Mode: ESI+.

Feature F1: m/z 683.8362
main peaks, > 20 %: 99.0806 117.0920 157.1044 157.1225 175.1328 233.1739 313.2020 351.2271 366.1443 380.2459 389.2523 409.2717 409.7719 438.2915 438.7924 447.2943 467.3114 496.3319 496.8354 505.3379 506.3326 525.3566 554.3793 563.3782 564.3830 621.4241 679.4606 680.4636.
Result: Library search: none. Formula: undetermined. By mass alone: 157.1225 C9H17O2+, 99.0806 C6H11O+. RT = 691 s

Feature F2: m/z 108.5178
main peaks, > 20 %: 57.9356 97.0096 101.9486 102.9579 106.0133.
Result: Reads as inorganic or metal-containing ion. This scan alone may not settle the call. RT = 729 s

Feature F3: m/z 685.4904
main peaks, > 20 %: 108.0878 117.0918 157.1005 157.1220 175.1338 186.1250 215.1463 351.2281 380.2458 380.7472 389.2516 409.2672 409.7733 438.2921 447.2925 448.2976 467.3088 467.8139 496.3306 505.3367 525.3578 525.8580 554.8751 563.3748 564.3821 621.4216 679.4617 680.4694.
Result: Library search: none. Formula: undetermined. By mass alone: 157.1220 C9H17O2+, 157.1005 C12H13+. RT = 688 s

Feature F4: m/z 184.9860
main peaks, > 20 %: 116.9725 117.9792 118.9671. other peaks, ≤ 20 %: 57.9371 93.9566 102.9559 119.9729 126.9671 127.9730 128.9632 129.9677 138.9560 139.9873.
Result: Reads as inorganic or metal-containing ion. RT = 700 s

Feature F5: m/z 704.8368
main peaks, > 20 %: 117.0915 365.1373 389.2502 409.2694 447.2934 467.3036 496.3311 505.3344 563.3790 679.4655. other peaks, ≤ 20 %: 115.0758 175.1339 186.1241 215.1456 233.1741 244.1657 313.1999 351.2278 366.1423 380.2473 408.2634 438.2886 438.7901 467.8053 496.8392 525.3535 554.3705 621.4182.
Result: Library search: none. Formula: undetermined. By mass alone: 117.0915 C6H13O2+, 115.0758 C6H11O2+. RT = 706 s

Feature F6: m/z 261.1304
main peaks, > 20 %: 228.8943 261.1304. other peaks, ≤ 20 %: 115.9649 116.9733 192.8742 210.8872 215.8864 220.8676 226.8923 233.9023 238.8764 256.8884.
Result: Reads as inorganic or metal-containing ion. RT = 725 s

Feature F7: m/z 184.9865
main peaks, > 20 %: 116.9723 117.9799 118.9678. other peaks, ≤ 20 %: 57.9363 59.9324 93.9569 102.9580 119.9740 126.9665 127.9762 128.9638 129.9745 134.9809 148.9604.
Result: Reads as inorganic or metal-containing ion. RT = 683 s

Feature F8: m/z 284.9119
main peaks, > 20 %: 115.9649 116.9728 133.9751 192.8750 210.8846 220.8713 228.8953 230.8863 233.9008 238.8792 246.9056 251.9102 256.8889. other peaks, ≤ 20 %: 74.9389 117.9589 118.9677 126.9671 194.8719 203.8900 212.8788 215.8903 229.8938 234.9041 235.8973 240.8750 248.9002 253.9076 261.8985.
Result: Reads as inorganic or metal-containing ion. RT = 696 s

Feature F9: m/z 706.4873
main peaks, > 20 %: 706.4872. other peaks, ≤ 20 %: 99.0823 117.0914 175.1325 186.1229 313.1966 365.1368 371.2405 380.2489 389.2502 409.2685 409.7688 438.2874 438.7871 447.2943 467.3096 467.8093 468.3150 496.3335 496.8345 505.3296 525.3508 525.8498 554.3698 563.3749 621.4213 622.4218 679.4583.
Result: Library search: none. Formula: undetermined. By mass alone: 117.0914 C6H13O2+. RT = 712 s

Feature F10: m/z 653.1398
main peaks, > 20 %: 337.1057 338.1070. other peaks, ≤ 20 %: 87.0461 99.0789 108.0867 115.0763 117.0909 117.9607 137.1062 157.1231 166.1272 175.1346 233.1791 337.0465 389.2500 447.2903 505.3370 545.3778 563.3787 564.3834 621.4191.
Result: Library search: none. Formula: undetermined. By mass alone: 137.1062 C8H13N2+, 117.0909 C6H13O2+. RT = 678 s

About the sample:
Species: Homo sapiens
MS platform: maXis
Preparation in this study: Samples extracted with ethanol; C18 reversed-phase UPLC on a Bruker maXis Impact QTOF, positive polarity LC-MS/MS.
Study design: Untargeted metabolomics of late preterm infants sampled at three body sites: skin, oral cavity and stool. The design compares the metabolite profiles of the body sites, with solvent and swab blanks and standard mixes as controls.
Material: feces
Clinical group: healthy late preterm infant
Method: C18 RP-UPLC maXis Impact positive mode
Accession: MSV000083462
